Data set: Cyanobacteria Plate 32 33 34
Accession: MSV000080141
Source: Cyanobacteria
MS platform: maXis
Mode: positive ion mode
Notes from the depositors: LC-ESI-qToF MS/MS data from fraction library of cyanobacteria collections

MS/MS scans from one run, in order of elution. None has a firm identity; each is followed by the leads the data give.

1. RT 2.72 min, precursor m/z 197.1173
197.118 999 C11H17O3+ (precursor)
179.107 938 C11H15O2+ (loss of H2O)
133.101 519 C10H13+ (loss of CH2O2 + H2O)
135.116 342
107.084 240
180.111 235
161.096 232 C11H13O+ (loss of 2 H2O)
105.069 178 C8H9+ (loss of C3H8O3)
121.065 113 C8H9O+ (loss of C3H8O2)
134.104 83
119.050 77 C8H7O+ (loss of C3H10O2)
151.112 76 C10H15O+ (loss of CH2O2)
146.071 72
181.106 57
103.053 52
107.050 52
106.071 51
123.042 49
119.084 48
137.093 46
162.103 40
131.086 39 C10H11+ (loss of CH6O3)
115.051 38
136.122 38
166.049 36
136.092 34
178.085 32
Call: Likely Loliolide, CC1(C)CC(O)CC2(C)OC(=O)C=C12 (C11H16O3, [M+H]+). A better scan would help confirm this.
Structure candidates for C11H16O3 [M+H]+, most likely first: Loliolide, CC1(C)CC(O)CC2(C)OC(=O)C=C12 82%; something else 18%

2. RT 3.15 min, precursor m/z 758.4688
758.469 999 C40H64N5O9+ (precursor)
327.227 862 C17H31N2O4+
281.186 711 C15H25N2O3+
440.310 430
299.230 272
114.128 256 C7H16N+
328.227 138 C21H30NO2+
168.100 110 C7H12N4O+•
300.234 90
441.312 76
319.164 72 C17H23N2O4+
128.069 69
282.190 69
365.131 58
256.186 55
301.152 54
442.315 53
388.200 43
755.270 43
157.097 41 C7H13N2O2+
Call: Best ion formula, uncertain: C40H64N5O9+.

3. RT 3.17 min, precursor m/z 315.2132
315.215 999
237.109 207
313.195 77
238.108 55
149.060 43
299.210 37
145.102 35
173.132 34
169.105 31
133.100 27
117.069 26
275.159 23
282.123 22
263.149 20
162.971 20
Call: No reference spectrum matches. Formula: undetermined. Fragments with one fitting formula: 173.132 C13H17+, 145.102 C11H13+.

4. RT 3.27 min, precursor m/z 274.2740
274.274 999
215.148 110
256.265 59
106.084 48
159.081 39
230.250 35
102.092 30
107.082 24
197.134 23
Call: The ion is C16H36NO2+.

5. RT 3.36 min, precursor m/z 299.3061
299.306 999 C18H39N2O+ (precursor)
142.159 849 C9H20N+
100.112 320 C6H14N+
143.164 77
149.060 42
162.974 27
145.102 25
257.246 20
159.115 18
Call: [M+H]+ of C18H38N2O; best candidate, uncertain: N,N-dibutyl-2-(dibutylamino)acetamide, CCCCN(CCCC)CC(=O)N(CCCC)CCCC.
Structure candidates for C18H38N2O [M+H]+, most likely first: N,N-dibutyl-2-(dibutylamino)acetamide, CCCCN(CCCC)CC(=O)N(CCCC)CCCC 54%; something else 46%

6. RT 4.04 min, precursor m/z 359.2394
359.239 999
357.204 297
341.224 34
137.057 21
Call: Best ion formula, uncertain: C17H36NaO6+. Another ion of the same compound would help confirm this.

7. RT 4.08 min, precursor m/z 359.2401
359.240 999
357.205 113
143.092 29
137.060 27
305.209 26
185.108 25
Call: Best ion formula, uncertain: C17H36NaO6+. Another ion of the same compound would help confirm this.

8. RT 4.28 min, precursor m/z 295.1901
277.181 999 C17H25O3+ (loss of H2O)
137.060 896 C8H9O2+
278.183 216
231.174 163 C16H23O+ (loss of CH2O2 + H2O)
138.062 154
161.098 150
249.182 140
179.104 106
250.186 103
295.191 103 C17H27O4+ (precursor)
213.161 96
151.076 85 C9H11O2+
157.102 76 C12H13+
259.164 69
139.074 68
293.206 68
149.099 67
232.176 63
203.181 60
159.079 58
125.060 48 C7H9O2+
204.177 42
Call: C17H27O4+; most likely C17H26O4 as [M+H]+. No structure assigned. A better scan would help confirm this.

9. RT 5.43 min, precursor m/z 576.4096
576.411 999 C30H58NO9+ (precursor)
559.383 823 C30H55O9+ (loss of NH3)
447.260 211 C22H39O9+ (*c1ccc(OCCOCCOCCOCCOCCOCCOCCOCCO)cc1)
233.190 163 C16H25O+ (*CCOc1ccc(C(C)(C)CC(C)(C)C)cc1)
560.388 151
121.065 136 C8H9O+
448.258 129
165.090 126
277.214 100 C18H29O2+ (*CCOCCOc1ccc(C(C)(C)CC(C)(C)C)cc1)
177.112 100 C8H17O4+ (*CCOCCOCCOCCO)
561.382 88
148.083 87
133.086 78 C6H13O3+ (*CCOCCOCCO)
293.206 77
321.241 73
221.143 69
147.077 67
234.189 64
255.160 59 C14H23O4+
209.117 50 C12H17O3+
Call: Likely Anapoe-X-114, CC(C)(C)CC(C)(C)c1ccc(OCCOCCOCCOCCOCCOCCOCCOCCO)cc1 (C30H54O9, [M+NH4]+).
Structure candidates for C30H54O9 [M+NH4]+, most likely first: Anapoe-X-114, CC(C)(C)CC(C)(C)c1ccc(OCCOCCOCCOCCOCCOCCOCCOCCO)cc1 73%; CCCCCCCCc1ccc(OCCOCCOCCOCCOCCOCCOCCOCCO)cc1 4%; something else 23%

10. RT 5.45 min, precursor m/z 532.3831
515.358 999 C28H51O8+ (loss of NH3)
532.384 900 C28H54NO8+ (precursor)
516.358 357
403.231 249 C20H35O8+ (*c1ccc(OCCOCCOCCOCCOCCOCCOCCO)cc1)
121.068 222
233.191 205 C16H25O+ (*CCOc1ccc(C(C)(C)CC(C)(C)C)cc1)
277.215 203 C18H29O2+ (*CCOCCOc1ccc(C(C)(C)CC(C)(C)C)cc1)
177.113 125
133.086 121
321.241 84
165.092 80 C10H13O2+
517.364 80
221.137 68
404.232 61
278.222 60
359.199 53
234.191 42
Call: Likely CC(C)(C)CC(C)(C)c1ccc(OCCOCCOCCOCCOCCOCCOCCO)cc1 (C28H50O8, [M+NH4]+).
Structure candidates for C28H50O8 [M+NH4]+, most likely first: CC(C)(C)CC(C)(C)c1ccc(OCCOCCOCCOCCOCCOCCOCCO)cc1 76%; CCCCCC(C)(C)c1ccc(OCCOCCOCCOCCOCCOCCOCCO)cc1 4%; something else 20%

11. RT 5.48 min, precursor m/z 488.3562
471.331 999 C26H47O7+ (loss of NH3)
488.356 432 C26H50NO7+ (precursor)
359.206 322 C18H31O7+ (*c1ccc(OCCOCCOCCOCCOCCOCCO)cc1)
472.336 288
121.065 159 C8H9O+
233.189 118 C16H25O+ (*CCOc1ccc(C(C)(C)CC(C)(C)C)cc1)
360.209 94
177.114 92
277.218 91
165.089 85
147.079 82 C10H11O+
473.334 76
133.086 69
321.242 59
149.099 58
278.216 51
271.154 46 C14H23O5+
122.067 42
119.084 40 C9H11+
234.193 39
119.048 39
159.116 35
253.137 29
221.138 26
315.181 25
135.083 24
259.205 23
359.258 21
Call: Likely CC(C)(C)CC(C)(C)c1ccc(OCCOCCOCCOCCOCCOCCO)cc1 (C26H46O7, [M+NH4]+). Likely class: Benzene and substituted derivatives.
Structure candidates for C26H46O7 [M+NH4]+, most likely first: CC(C)(C)CC(C)(C)c1ccc(OCCOCCOCCOCCOCCOCCO)cc1 75%; something else 25%

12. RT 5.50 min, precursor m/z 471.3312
359.207 999 C18H31O7+
471.332 501 C26H47O7+ (precursor)
277.215 292 C18H29O2+
233.190 287 C16H25O+
165.091 232 C10H13O2+
133.085 201
360.208 175
177.113 141
147.079 134
271.154 127 C14H23O5+
209.116 101 C12H17O3+
121.064 95 C8H9O+
221.139 91
315.178 91 C16H27O6+
321.243 83 C20H33O3+
150.067 50
149.093 50
166.094 48
235.134 48 C14H19O3+
259.209 46
234.195 43
253.144 42 C14H21O4+
322.255 39
122.069 38
427.302 37
361.207 35
210.121 34
178.116 33
Call: [M+H]+ of C26H46O7; best candidate, uncertain: CC(C)(C)CC(C)(C)c1ccc(OCCOCCOCCOCCOCCOCCO)cc1.
Structure candidates for C26H46O7 [M+H]+, most likely first: CC(C)(C)CC(C)(C)c1ccc(OCCOCCOCCOCCOCCOCCO)cc1 60%; something else 40%

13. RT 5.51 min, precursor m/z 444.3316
315.180 999 C16H27O6+ (*c1ccc(OCCOCCOCCOCCOCCO)cc1)
427.306 872 C24H43O6+ (loss of NH3)
428.308 246
444.332 173 C24H46NO6+ (precursor)
316.183 152
165.092 98
121.065 92 C8H9O+
233.189 88 C16H25O+ (*CCOc1ccc(C(C)(C)CC(C)(C)C)cc1)
277.215 73
133.086 65
429.311 61
177.112 53
209.118 49 C12H17O3+
147.082 38
278.217 35
271.154 35
321.243 28
317.184 25
150.067 24
227.129 23
221.137 19
159.116 19
427.367 17
149.094 17
149.133 16
210.119 16
163.112 15
122.066 15
Call: Likely CC(C)(C)CC(C)(C)c1ccc(OCCOCCOCCOCCOCCO)cc1 (C24H42O6, [M+NH4]+).
Structure candidates for C24H42O6 [M+NH4]+, most likely first: CC(C)(C)CC(C)(C)c1ccc(OCCOCCOCCOCCOCCO)cc1 75%; CCCCCC(C)(C)c1ccc(OCCOCCOCCOCCOCCO)cc1 5%; something else 20%

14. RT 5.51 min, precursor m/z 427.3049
315.180 999 C16H27O6+ (*c1ccc(OCCOCCOCCOCCOCCO)cc1)
427.304 270 C24H43O6+ (precursor)
316.184 184
165.091 162 C10H13O2+
277.215 135 C18H29O2+ (*CCOCCOc1ccc(C(C)(C)CC(C)(C)C)cc1)
209.118 134 C12H17O3+
121.065 124 C8H9O+
233.190 111 C16H25O+ (*CCOc1ccc(C(C)(C)CC(C)(C)C)cc1)
133.086 101
177.113 95
147.081 86 C10H11O+
317.188 63
135.080 50 C9H11O+
227.129 34
150.067 33
278.219 31
210.118 30
321.244 27
166.095 26
234.189 26
93.070 23
122.070 23
221.139 20
149.095 20
143.085 19
134.087 18
163.113 16
253.148 15
Call: Likely CC(C)(C)CC(C)(C)c1ccc(OCCOCCOCCOCCOCCO)cc1 (C24H42O6, [M+H]+).
Structure candidates for C24H42O6 [M+H]+, most likely first: CC(C)(C)CC(C)(C)c1ccc(OCCOCCOCCOCCOCCO)cc1 73%; something else 27%

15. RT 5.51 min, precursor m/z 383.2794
271.155 999 C14H23O5+
165.091 190 C10H13O2+
121.065 159 C8H9O+
272.155 153
209.118 77 C12H17O3+
383.280 77 C22H39O5+ (precursor)
133.086 54
233.189 48 C16H25O+
183.101 46 C10H15O3+
177.112 45
147.081 40 C10H11O+
166.096 28
277.216 28
227.126 27
273.159 24
278.218 21
122.069 21
119.047 18
210.122 17
93.069 14
103.053 14
119.085 12
163.110 11
148.082 11
149.092 11
234.192 10
Call: [M+H]+ of C22H38O5; best candidate, uncertain: Triton X-45(n=4), CC(C)(C)CC(C)(C)c1ccc(OCCOCCOCCOCCO)cc1.
Structure candidates for C22H38O5 [M+H]+, most likely first: Triton X-45(n=4), CC(C)(C)CC(C)(C)c1ccc(OCCOCCOCCOCCO)cc1 70%; CCCCCC(C)(C)c1ccc(OCCOCCOCCOCCO)cc1 4%; something else 26%

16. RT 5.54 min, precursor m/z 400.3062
271.156 999 C14H23O5+
383.280 463 C22H39O5+ (loss of NH3)
272.158 182
121.065 175 C8H9O+
165.091 93 C10H13O2+
384.282 70
233.189 47
209.117 36
400.306 34 C22H42NO5+ (precursor)
133.086 32
147.081 26
177.112 25
227.128 23
277.216 23
273.159 23
183.100 18
385.285 17
166.095 15
122.068 11
150.067 11
Call: [M+NH4]+ of C22H38O5; best candidate, uncertain: Triton X-45(n=4), CC(C)(C)CC(C)(C)c1ccc(OCCOCCOCCOCCO)cc1.
Structure candidates for C22H38O5 [M+NH4]+, most likely first: Triton X-45(n=4), CC(C)(C)CC(C)(C)c1ccc(OCCOCCOCCOCCO)cc1 68%; CCCCCC(C)(C)c1ccc(OCCOCCOCCOCCO)cc1 3%; something else 29%

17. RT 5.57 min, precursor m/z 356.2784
227.128 999 C12H19O4+
165.091 153 C10H13O2+
121.065 115 C8H9O+
228.131 105
189.053 39
183.102 39
339.249 39
133.087 33
122.069 32
229.130 28
177.126 28
139.076 27
186.117 24
220.122 22
Call: [M+NH4]+ of C20H34O4; best candidate, uncertain: CC(C)(C)CC(C)(C)c1ccc(OCCOCCOCCO)cc1.
Structure candidates for C20H34O4 [M+NH4]+, most likely first: CC(C)(C)CC(C)(C)c1ccc(OCCOCCOCCO)cc1 62%; CCCCCC(C)(C)c1ccc(OCCOCCOCCO)cc1 6%; something else 32%

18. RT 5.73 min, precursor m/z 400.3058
271.153 999 C14H23O5+
383.281 389 C22H39O5+ (loss of NH3)
296.295 191 C19H38NO+
121.065 179 C8H9O+
272.160 166
165.093 100
384.280 94
122.067 58
273.162 54
297.292 50
177.116 50
233.189 46
147.081 43 C10H11O+
209.114 39
133.085 38
400.302 31 C22H42NO5+ (precursor)
253.138 29
119.051 26
277.219 25
Call: [M+NH4]+ of C22H38O5; best candidate, uncertain: Triton X-45(n=4), CC(C)(C)CC(C)(C)c1ccc(OCCOCCOCCOCCO)cc1.
Structure candidates for C22H38O5 [M+NH4]+, most likely first: Triton X-45(n=4), CC(C)(C)CC(C)(C)c1ccc(OCCOCCOCCOCCO)cc1 66%; CCCCCC(C)(C)c1ccc(OCCOCCOCCOCCO)cc1 3%; something else 31%

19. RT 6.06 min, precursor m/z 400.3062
271.154 999 C14H23O5+
383.280 238 C22H39O5+ (loss of NH3)
296.295 159 C19H38NO+
272.158 119
384.282 92
297.297 83
400.303 67 C22H42NO5+ (precursor)
121.064 65
233.196 62
209.117 47 C12H17O3+
383.338 44
147.079 34
320.251 33
Call: [M+NH4]+ of C22H38O5; best candidate, uncertain: Triton X-45(n=4), CC(C)(C)CC(C)(C)c1ccc(OCCOCCOCCOCCO)cc1. Likely class: Benzene and substituted derivatives.
Structure candidates for C22H38O5 [M+NH4]+, most likely first: Triton X-45(n=4), CC(C)(C)CC(C)(C)c1ccc(OCCOCCOCCOCCO)cc1 63%; CCCCCC(C)(C)c1ccc(OCCOCCOCCOCCO)cc1 3%; something else 34%
